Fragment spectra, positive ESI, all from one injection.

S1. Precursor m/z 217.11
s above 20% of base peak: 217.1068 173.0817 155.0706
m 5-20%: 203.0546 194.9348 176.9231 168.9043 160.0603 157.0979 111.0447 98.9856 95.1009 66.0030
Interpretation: No formula scored well. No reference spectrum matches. RT = 19.5 min

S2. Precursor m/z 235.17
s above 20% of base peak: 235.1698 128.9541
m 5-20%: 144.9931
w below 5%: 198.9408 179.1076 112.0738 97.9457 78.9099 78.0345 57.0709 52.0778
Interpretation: Low-mass fragments fit 57.0709 C4H9+. No formula scored well. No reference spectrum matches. RT = 18.0 min

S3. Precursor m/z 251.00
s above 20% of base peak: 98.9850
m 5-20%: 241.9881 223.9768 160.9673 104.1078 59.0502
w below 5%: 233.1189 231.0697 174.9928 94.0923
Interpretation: Likely inorganic or metal-containing ion. Estimated probability 0.80. RT = 21.0 min

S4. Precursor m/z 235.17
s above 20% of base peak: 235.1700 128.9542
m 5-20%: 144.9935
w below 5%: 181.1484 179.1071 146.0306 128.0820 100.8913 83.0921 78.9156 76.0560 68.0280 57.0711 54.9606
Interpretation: No formula scored well. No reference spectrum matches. RT = 19.7 min

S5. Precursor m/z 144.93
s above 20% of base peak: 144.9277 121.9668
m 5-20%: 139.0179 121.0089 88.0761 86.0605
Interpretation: Likely inorganic or metal-containing ion. Estimated probability 0.80. RT = 20.2 min

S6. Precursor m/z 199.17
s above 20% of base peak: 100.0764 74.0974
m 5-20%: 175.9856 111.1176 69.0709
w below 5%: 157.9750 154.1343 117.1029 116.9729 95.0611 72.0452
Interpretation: Low-mass fragments fit 111.1176 C8H15+, 69.0709 C5H9+. No formula scored well. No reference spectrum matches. RT = 20.8 min

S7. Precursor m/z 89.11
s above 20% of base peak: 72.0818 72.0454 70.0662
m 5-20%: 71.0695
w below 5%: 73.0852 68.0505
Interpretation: Low-mass fragments fit 72.0818 C4H10N+. No formula scored well. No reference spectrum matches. RT = 19.9 min

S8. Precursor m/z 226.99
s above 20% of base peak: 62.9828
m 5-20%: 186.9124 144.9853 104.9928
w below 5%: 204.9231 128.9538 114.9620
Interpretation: Likely inorganic or metal-containing ion. Estimated probability 0.80. RT = 17.4 min

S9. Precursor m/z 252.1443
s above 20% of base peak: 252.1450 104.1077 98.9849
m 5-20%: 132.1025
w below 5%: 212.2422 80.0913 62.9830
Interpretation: Low-mass fragments fit 132.1025 C6H14NO2+, 104.1077 C5H14NO+. Commonly read as 104.1077 (choline), though other structures fit. No formula scored well. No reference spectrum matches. RT = 20.4 min

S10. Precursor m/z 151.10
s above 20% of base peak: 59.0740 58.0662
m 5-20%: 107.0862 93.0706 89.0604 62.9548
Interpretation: Low-mass fragments fit 107.0862 C8H11+, 93.0706 C7H9+. No formula scored well. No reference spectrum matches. RT = 18.9 min

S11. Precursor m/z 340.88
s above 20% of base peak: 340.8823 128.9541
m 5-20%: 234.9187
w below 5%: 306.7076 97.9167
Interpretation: Likely inorganic or metal-containing ion. Estimated probability 0.65. RT = 17.5 min

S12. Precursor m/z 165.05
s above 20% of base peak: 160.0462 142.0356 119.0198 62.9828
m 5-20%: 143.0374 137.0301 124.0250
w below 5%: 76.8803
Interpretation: Likely magnesium adduct ion: MgC6H9N2O2+. This scan alone may not settle the call. Estimated probability 0.85. RT = 18.6 min

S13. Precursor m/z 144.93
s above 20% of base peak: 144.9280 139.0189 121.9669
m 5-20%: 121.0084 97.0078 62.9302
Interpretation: Likely inorganic or metal-containing ion. Estimated probability 0.80. RT = 21.1 min

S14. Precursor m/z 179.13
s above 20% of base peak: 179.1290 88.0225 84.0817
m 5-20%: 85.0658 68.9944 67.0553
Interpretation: Low-mass fragments fit 84.0817 C5H10N+. Commonly read as 84.0817 (lysine or pipecolate immonium), though other structures fit. No formula scored well. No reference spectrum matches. RT = 17.5 min

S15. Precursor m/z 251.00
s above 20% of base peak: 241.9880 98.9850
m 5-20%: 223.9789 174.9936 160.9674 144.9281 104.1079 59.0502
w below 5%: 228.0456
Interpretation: Likely inorganic or metal-containing ion. Estimated probability 0.80. RT = 20.1 min

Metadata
Source: Bradyrhizobium
Mass spectrometer: Q Exactive
Preparation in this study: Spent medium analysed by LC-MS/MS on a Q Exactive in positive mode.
Run details: material: spent medium; method: Q Exactive, positive mode, LC-MS/MS; strain: URHA0013; treatment: bacterial isolate incubation in plant exudates
Dataset: Avena isolates exudates uptake
